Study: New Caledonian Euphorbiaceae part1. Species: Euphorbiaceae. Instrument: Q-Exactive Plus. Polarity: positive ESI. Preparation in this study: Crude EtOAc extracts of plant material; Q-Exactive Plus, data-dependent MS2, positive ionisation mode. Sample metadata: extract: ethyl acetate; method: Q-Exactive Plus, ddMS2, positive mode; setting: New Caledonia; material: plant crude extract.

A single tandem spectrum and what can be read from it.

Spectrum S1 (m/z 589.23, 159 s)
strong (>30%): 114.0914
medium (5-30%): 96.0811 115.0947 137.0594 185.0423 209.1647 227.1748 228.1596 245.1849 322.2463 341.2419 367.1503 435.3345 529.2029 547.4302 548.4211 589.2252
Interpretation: Small ions: 114.0914 C6H12NO+, 96.0811 C6H10N+. No formula scored well. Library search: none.
